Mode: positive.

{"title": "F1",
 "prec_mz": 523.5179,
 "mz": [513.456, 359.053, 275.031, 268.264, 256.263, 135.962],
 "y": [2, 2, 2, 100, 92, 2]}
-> Tentatively N-[(hexadecanoylamino)methyl]hexadecanamide, CCCCCCCCCCCCCCCC(=O)NCNC(=O)CCCCCCCCCCCCCCC or a related isomer (C33H66N2O2, [M+H]+). RT 23.7 min.
Peaks: 256.263 C16H34NO+ | 268.264 C17H34NO+
Ranked candidates for C33H66N2O2 [M+H]+: 60% N-[(hexadecanoylamino)methyl]hexadecanamide, CCCCCCCCCCCCCCCC(=O)NCNC(=O)CCCCCCCCCCCCCCC | 40% none of these

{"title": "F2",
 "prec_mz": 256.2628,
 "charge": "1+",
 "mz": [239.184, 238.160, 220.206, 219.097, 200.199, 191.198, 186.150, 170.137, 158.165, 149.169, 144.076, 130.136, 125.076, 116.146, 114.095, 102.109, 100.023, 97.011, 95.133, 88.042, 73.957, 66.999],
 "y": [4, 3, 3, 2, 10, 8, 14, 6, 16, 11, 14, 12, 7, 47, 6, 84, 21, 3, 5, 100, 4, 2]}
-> Best ion formula, uncertain: C16H34NO+. Some main peaks are unassigned, so the spectrum may be mixed. RT 23.5 min.

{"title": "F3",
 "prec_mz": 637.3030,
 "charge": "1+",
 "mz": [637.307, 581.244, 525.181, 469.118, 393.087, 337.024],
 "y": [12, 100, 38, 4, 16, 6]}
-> Mass differences fit C4H8 to 581.244. Candidate ion formulas, none certain: C27H50NaO15+ 0.61. The first would be C27H50O15 as [M+Na]+. Under C27H50NaO15+: peaks explained: 581.244 C23H42NaO15+, 525.181 C19H34NaO15+, 469.118 C15H26NaO15+, 393.087 C11H21O15+, 337.024 C7H13O15+. RT 23.7 min.

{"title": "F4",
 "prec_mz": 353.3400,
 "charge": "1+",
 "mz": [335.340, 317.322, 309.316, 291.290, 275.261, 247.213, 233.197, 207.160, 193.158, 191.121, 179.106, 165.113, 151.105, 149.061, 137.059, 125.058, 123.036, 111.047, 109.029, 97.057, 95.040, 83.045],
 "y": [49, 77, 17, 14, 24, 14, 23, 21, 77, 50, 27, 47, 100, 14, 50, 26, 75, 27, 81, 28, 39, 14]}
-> Ion formula C23H45O2+; adduct and structure open. This scan alone may not settle the call. Some main peaks are unassigned, so the spectrum may be mixed. RT 23.8 min.

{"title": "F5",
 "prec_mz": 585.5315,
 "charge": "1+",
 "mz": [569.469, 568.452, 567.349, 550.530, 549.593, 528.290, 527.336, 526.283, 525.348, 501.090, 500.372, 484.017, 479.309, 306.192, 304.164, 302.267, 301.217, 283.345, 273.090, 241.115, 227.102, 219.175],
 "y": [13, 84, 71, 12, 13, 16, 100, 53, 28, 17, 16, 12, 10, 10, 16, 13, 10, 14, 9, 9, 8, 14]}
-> Ion formula C36H70N2NaO2+; adduct and structure open. Another ion of the same compound would help confirm this. Some main peaks are unassigned, so the spectrum may be mixed. RT 24.3 min.

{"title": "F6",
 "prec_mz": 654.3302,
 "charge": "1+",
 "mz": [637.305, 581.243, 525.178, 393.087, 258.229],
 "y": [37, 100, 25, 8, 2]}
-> Best ion formula, uncertain: C33H54NO8P2+. RT 22.7 min.
Peaks: 393.087 C15H23O8P2+ | 525.178 C25H35O8P2+ | 581.243 C29H43O8P2+ (C4H11N lost) | 637.305 C33H51O8P2+ (NH3 lost)
Ranked candidates for C33H50O8P2 [M+NH4]+: 33% CC(C)(C)c1ccc(OP2(=O)OCC3(CO2)COP(=O)(Oc2ccc(C(C)(C)C)cc2C(C)(C)C)OC3)c(C(C)(C)C)c1 | 67% none of these

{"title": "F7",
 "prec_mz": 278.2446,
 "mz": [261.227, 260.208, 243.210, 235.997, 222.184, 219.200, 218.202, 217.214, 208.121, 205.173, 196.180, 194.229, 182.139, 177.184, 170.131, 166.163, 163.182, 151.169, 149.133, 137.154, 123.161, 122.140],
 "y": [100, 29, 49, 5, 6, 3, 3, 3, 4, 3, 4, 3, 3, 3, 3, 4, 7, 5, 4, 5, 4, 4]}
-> Best ion formula, uncertain: C16H33NNaO+. Another ion of the same compound would help confirm this. Some main peaks are unassigned, so the spectrum may be mixed. RT 23.4 min.

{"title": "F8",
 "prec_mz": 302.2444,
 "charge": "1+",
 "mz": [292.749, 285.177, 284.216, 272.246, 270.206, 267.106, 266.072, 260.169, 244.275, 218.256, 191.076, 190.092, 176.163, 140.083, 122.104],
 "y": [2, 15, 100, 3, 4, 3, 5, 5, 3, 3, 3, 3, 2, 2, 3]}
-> Ion formula C18H33NNaO+; adduct and structure open. Another ion of the same compound would help confirm this. Some main peaks are unassigned, so the spectrum may be mixed. RT 23.2 min.

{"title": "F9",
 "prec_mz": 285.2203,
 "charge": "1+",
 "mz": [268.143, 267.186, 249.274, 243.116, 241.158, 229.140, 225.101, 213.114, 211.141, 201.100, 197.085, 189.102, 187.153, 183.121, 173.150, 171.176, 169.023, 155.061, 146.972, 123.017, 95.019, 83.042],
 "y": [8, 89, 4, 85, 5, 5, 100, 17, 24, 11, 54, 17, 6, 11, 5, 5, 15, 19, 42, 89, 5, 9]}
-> Ion formula C20H29O+; adduct and structure open. This scan alone may not settle the call. Some main peaks are unassigned, so the spectrum may be mixed. RT 23.8 min.

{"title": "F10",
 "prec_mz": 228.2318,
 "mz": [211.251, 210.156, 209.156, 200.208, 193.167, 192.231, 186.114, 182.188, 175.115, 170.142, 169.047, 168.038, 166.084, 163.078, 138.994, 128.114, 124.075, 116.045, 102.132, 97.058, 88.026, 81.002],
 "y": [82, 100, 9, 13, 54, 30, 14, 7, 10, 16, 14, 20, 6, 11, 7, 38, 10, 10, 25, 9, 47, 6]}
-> Best ion formula, uncertain: C14H30NO+. This scan alone may not settle the call. Some main peaks are unassigned, so the spectrum may be mixed. RT 23.5 min.

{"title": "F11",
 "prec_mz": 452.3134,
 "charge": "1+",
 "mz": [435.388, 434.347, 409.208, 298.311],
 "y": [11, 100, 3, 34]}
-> Ion formula C22H47NO6P+; adduct and structure open. This scan alone may not settle the call. Some main peaks are unassigned, so the spectrum may be mixed. RT 24.1 min.

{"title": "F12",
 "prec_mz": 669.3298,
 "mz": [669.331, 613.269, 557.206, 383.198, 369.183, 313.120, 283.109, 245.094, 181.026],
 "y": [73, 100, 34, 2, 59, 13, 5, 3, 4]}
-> Mass differences fit C4H8 to 613.269. Candidate ion formulas, none certain: C41H46N2NaO5+ 0.17. RT 23.9 min.

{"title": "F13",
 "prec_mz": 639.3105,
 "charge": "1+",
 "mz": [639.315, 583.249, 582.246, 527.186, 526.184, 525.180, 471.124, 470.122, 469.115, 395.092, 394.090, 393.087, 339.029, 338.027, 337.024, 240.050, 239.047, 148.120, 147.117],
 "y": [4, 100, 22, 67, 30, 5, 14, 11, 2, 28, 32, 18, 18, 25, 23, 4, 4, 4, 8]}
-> Mass differences fit C4H8 to 583.249. Fragments with one fitting formula: 147.117 C11H15+. RT 22.7 min.

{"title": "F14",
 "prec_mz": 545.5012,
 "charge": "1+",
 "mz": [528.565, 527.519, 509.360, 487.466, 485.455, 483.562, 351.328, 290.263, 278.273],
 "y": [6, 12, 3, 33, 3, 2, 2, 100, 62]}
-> Best ion formula, uncertain: C33H66N2NaO2+. Another ion of the same compound would help confirm this. RT 23.9 min.

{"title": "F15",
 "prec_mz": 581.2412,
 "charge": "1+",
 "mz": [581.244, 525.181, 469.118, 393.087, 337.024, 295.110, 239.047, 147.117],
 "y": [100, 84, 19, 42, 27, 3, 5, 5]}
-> Mass differences fit C4H8 to 525.181. Fragments with one fitting formula: 147.117 C11H15+. RT 23.3 min.

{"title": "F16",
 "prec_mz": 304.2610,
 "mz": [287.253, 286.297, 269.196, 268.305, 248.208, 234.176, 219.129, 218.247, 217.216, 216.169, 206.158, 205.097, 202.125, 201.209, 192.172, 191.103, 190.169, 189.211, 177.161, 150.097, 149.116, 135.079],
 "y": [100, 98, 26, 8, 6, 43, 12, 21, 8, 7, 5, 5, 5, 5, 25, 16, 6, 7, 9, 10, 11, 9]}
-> Best ion formula, uncertain: C18H35NNaO+. Another ion of the same compound would help confirm this. Some main peaks are unassigned, so the spectrum may be mixed. RT 24.0 min.

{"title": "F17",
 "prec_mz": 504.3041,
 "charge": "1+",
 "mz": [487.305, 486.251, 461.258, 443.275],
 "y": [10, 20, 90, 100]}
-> Ion formula C23H48NNaO7P+; adduct and structure open. This scan alone may not settle the call. Some main peaks are unassigned, so the spectrum may be mixed. RT 24.2 min.

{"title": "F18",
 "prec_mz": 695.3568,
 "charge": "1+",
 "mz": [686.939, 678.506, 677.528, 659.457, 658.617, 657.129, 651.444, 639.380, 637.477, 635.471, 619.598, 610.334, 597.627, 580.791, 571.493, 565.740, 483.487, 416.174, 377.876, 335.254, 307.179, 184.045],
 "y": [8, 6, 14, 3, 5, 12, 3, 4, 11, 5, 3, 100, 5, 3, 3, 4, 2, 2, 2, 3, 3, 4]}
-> Best ion formula, uncertain: C35H57N2O8P2+. Another ion of the same compound would help confirm this. RT 22.7 min.

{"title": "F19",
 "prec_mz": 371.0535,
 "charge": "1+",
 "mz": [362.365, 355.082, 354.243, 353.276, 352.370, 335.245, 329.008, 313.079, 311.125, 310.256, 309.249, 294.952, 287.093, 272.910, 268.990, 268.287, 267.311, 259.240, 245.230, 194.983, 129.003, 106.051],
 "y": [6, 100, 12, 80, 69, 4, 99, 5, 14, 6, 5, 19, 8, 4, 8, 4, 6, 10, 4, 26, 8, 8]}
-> Likely metal adduct ion. This scan alone may not settle the call. RT 24.2 min.

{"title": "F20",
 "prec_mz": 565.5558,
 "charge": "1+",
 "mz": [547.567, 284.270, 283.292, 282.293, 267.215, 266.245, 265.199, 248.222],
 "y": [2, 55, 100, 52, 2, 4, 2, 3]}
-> Best ion formula, uncertain: C36H71N2O2+. The selected precursor is its M+2 isotope peak. RT 24.4 min.

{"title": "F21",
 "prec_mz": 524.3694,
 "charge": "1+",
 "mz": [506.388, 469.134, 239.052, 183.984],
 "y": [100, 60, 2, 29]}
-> Best ion formula, uncertain: C26H55NO7P+. Some main peaks are unassigned, so the spectrum may be mixed. RT 23.4 min.

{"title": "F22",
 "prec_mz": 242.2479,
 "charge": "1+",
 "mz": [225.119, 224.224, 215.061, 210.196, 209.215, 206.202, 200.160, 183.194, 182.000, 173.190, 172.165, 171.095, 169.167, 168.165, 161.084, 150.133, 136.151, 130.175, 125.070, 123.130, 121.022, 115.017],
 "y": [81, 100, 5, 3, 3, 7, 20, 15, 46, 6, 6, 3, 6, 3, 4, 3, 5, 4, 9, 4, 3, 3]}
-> Best ion formula, uncertain: C15H32NO+. This scan alone may not settle the call. Some main peaks are unassigned, so the spectrum may be mixed. RT 24.1 min.

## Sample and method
Organism: Homo sapiens
Instrument: LTQ Orbitrap Velos
Method: lipidomics, positive mode
Time: 12 hours
Treatment: MERS-CoV expressing RFP infection
Material: Calu-3 2B4 cells
Project: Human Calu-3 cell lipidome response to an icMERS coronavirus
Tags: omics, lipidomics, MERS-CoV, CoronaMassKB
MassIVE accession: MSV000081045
